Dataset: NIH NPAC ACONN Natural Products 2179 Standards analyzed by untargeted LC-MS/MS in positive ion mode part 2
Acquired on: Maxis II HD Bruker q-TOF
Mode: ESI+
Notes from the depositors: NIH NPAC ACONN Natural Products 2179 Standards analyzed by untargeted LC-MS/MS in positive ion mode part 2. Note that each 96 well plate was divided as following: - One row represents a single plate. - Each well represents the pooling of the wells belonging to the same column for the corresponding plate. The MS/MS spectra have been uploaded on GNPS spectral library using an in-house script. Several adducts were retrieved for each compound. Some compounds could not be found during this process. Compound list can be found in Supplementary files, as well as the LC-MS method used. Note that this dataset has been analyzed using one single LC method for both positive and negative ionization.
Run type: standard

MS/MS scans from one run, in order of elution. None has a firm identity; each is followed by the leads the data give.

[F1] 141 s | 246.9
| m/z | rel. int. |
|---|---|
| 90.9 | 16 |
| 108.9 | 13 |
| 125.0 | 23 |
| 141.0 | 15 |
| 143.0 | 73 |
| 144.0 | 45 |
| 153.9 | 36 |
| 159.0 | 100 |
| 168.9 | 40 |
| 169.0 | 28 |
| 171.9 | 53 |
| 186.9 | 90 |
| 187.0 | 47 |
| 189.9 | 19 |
Likely inorganic or metal-containing ion. A better scan would help confirm this.

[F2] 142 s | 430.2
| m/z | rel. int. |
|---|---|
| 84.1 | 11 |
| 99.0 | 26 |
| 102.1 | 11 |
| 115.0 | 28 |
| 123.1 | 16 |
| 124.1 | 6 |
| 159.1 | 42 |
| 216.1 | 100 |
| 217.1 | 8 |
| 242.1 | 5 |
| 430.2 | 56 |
Likely COC(=O)CCC(=O)OCCN1C(C)(C)CC(OC(=O)CCC(=O)OC)CC1(C)C (C21H35NO8, [M+H]+).
Candidates for C21H35NO8 [M+H]+, with the chance of each: COC(=O)CCC(=O)OCCN1C(C)(C)CC(OC(=O)CCC(=O)OC)CC1(C)C (76%); something else (24%)

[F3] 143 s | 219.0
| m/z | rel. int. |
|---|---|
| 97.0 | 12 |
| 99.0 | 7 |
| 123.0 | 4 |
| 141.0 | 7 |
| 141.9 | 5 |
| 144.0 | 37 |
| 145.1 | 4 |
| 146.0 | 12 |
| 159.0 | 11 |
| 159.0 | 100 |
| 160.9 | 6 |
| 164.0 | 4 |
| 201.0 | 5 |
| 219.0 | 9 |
Likely inorganic or metal-containing ion. A better scan would help confirm this.

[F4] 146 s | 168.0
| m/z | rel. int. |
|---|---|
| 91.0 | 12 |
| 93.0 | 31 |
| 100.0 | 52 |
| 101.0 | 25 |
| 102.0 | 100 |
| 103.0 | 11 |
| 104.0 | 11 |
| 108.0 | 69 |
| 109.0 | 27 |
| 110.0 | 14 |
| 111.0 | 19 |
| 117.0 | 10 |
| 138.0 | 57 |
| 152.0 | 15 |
Probably not a sample metabolite as such: magnesium adduct ion, MgC5H8N2OS+.

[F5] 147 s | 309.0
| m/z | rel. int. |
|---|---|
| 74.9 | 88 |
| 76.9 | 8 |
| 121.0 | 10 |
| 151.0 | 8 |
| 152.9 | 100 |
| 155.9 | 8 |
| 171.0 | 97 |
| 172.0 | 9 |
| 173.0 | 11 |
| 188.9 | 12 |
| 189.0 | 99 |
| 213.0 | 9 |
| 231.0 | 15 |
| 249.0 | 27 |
Likely inorganic or metal-containing ion.

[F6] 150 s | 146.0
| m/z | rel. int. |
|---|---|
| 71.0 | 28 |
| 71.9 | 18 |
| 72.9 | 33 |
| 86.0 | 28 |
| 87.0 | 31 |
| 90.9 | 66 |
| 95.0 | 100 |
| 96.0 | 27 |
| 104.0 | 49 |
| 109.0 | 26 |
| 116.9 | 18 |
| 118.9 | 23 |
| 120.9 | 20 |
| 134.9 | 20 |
Likely inorganic or metal-containing ion. A better scan would help confirm this.

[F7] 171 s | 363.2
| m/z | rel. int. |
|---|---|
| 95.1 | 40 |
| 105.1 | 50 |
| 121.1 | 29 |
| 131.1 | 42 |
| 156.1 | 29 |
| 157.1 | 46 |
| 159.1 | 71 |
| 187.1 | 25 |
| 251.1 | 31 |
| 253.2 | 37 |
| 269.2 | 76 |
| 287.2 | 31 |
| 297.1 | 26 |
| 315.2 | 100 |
Ion C20H27O6+, likely [M+H]+ of C20H26O6; structure open.
Candidates for C20H26O6 [M+H]+, with the chance of each: Teukotschyn, CC1CC(O)C23COC(O)C2CCCC3C12CC(c1ccoc1)OC2=O (49%); CC1CC(O)C23COC2(CO)CCCC3C12CC(c1ccoc1)OC2=O (16%); CC1CCC23COC2(CO)CC(O)CC3C12CC(c1ccoc1)OC2=O (4%); CC1CC(O)C2(CO)C(CO)CC=CC2C12CC(c1ccoc1)OC2=O (4%); something else (27%)

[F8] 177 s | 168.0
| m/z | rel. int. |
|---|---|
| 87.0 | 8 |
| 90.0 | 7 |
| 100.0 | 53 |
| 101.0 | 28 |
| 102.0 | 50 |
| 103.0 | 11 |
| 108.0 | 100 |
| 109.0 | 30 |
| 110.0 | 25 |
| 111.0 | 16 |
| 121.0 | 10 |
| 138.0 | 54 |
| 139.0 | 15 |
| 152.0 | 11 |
Probably not a sample metabolite as such: magnesium adduct ion, MgC5H8N2OS+.

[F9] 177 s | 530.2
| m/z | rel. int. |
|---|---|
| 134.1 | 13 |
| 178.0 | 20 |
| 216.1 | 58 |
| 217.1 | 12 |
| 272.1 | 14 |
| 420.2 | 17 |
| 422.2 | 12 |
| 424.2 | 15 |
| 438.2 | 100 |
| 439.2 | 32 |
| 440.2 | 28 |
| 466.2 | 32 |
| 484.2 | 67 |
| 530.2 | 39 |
Ion C28H36NO9+, likely [M+H]+ of C28H35NO9; structure open.

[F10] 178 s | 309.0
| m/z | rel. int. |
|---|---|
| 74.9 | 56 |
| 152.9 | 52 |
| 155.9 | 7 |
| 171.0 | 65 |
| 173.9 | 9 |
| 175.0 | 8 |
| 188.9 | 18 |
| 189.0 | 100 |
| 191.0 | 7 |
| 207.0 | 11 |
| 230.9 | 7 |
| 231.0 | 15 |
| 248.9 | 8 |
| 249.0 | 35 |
Likely inorganic or metal-containing ion.

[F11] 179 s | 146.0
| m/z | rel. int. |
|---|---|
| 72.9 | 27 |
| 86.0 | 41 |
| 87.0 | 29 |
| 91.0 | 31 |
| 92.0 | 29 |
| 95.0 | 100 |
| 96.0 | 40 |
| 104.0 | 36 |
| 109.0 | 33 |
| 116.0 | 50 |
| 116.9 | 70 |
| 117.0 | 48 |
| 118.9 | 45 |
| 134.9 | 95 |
Likely inorganic or metal-containing ion. A better scan would help confirm this.

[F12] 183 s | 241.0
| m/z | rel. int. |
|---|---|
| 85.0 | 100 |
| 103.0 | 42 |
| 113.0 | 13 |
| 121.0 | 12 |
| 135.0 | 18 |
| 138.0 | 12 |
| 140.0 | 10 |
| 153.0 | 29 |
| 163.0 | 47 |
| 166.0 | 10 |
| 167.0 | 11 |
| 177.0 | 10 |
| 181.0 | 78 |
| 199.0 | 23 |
Likely inorganic or metal-containing ion. A better scan would help confirm this.

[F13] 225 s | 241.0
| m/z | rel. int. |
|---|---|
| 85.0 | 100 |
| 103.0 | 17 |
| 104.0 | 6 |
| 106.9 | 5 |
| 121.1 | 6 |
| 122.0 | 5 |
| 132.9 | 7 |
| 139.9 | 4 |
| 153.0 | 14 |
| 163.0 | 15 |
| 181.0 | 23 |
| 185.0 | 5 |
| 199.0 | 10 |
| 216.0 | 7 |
Likely inorganic or metal-containing ion.

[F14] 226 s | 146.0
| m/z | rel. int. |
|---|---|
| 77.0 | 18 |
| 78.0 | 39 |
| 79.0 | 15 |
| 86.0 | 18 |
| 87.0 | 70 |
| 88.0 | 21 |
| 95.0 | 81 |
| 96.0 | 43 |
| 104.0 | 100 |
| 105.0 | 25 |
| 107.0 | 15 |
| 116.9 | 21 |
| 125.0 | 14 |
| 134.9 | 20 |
Likely inorganic or metal-containing ion. A better scan would help confirm this.

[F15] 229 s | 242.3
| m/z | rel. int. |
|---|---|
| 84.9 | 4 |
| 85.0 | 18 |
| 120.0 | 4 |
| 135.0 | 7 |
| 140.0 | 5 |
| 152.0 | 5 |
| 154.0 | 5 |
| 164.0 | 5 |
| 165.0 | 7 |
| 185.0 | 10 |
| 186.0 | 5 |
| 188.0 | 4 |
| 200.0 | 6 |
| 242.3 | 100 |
Tentative composition C16H36N+. A better scan would help confirm this.

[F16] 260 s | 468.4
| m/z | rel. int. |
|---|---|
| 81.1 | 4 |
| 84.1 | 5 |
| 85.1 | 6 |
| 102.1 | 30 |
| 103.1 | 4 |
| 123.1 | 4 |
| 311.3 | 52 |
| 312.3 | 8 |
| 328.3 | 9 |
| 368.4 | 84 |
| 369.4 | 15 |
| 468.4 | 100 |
[M+H]+ of C29H57NO3; a weak lead is CCCCCCCCCCCCCCCCCC(=O)OCCN1C(C)(C)CC(O)CC1(C)C or something close to it.
Candidates for C29H57NO3 [M+H]+, with the chance of each: CCCCCCCCCCCCCCCCCC(=O)OCCN1C(C)(C)CC(O)CC1(C)C (60%); something else (40%)

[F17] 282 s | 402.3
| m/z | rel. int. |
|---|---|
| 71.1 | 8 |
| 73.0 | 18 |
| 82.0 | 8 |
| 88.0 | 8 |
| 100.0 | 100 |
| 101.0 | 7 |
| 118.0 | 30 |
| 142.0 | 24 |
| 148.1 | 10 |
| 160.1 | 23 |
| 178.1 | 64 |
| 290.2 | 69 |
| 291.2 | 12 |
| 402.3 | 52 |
Tentatively CCCCC(CC)COC(=O)CCN(O)CCC(=O)OCC(CC)CCCC (C22H43NO5, [M+H]+).
Candidates for C22H43NO5 [M+H]+, with the chance of each: CCCCC(CC)COC(=O)CCN(O)CCC(=O)OCC(CC)CCCC (66%); something else (34%)

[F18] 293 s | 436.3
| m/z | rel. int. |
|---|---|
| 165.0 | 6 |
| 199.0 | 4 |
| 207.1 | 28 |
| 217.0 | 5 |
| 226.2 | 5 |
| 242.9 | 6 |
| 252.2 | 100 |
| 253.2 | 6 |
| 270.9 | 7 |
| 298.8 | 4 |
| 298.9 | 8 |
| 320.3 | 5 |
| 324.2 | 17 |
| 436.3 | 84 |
Ion C23H43NNaO5+, likely [M+Na]+ of C23H43NO5; structure open. This ion alone may not settle the call.

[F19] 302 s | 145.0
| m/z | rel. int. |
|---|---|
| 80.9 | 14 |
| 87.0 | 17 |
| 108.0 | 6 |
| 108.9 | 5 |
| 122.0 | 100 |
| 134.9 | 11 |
Probably not a sample metabolite as such: iron adduct ion, FeC3H7NO2+. A better scan would help confirm this.

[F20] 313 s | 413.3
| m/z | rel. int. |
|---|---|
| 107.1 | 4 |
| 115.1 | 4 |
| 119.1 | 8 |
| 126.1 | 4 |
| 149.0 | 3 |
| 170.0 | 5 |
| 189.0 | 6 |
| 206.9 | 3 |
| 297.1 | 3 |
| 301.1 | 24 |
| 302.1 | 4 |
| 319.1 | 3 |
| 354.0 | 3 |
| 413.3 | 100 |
[M+Na]+ of C24H38O4; a weak lead is Dioctyl Phthalate, CCCCCCCCOC(=O)c1ccccc1C(=O)OCCCCCCCC or something close to it.

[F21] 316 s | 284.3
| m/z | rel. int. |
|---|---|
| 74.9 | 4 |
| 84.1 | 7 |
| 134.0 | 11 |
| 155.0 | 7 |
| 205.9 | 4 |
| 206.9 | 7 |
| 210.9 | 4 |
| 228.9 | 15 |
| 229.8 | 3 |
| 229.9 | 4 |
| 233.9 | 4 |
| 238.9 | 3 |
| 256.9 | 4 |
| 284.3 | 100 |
Tentative composition C18H38NO+. A better scan would help confirm this.

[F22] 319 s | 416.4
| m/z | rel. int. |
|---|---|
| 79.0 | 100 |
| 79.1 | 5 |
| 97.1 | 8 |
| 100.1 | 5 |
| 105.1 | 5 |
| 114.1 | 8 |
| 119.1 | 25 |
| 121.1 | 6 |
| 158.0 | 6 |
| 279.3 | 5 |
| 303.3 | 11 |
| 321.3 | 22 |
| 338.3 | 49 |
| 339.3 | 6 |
Tentative composition C27H46NO2+. A better scan would help confirm this.

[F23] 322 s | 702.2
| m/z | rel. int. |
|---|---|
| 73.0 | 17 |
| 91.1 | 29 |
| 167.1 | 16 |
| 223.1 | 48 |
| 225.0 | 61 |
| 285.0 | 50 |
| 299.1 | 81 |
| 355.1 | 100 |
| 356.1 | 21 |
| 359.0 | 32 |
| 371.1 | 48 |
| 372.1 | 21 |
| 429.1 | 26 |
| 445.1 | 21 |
Likely siloxane background ion.

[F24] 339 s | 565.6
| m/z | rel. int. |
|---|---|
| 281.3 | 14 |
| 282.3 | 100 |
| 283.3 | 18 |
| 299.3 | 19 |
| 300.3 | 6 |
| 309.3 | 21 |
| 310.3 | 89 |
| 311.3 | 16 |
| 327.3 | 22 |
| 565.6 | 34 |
[M+H]+ of C36H72N2O2; probably N-[2-(hexadecanoylamino)ethyl]octadecanamide, CCCCCCCCCCCCCCCCCC(=O)NCCNC(=O)CCCCCCCCCCCCCCC or a near isomer.
Candidates for C36H72N2O2 [M+H]+, with the chance of each: N-[2-(hexadecanoylamino)ethyl]octadecanamide, CCCCCCCCCCCCCCCCCC(=O)NCCNC(=O)CCCCCCCCCCCCCCC (73%); something else (27%)

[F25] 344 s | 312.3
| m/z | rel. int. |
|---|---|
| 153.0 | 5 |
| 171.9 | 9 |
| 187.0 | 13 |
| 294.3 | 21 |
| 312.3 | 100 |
Tentative composition C20H42NO+.

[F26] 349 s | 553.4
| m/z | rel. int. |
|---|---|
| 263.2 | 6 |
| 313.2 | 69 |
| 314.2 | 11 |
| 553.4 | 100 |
Ion C30H58NaO5S+, likely [M+Na]+ of C30H58O5S; structure open.
Candidates for C30H58O5S [M+Na]+, with the chance of each: Didodecyl 3,3'-sulphinylbispropionate, CCCCCCCCCCCCOC(=O)CC[S+]([O-])CCC(=O)OCCCCCCCCCCCC (37%); something else (63%)

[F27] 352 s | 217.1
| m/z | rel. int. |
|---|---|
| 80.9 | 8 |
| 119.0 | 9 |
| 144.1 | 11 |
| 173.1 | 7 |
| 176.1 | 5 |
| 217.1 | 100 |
Likely inorganic or metal-containing ion. A better scan would help confirm this.

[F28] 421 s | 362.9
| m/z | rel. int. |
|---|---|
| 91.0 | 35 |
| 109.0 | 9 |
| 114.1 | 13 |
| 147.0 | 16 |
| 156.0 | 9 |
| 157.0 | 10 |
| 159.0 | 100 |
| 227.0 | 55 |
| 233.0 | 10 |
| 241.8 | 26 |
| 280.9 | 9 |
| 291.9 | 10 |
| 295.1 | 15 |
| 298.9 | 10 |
Likely inorganic or metal-containing ion. A better scan would help confirm this.

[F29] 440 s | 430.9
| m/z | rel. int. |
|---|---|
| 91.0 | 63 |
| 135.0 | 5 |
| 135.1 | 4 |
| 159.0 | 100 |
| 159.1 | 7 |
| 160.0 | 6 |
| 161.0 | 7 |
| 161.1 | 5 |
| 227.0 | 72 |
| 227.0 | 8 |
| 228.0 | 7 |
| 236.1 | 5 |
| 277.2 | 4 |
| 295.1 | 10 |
Likely inorganic or metal-containing ion.
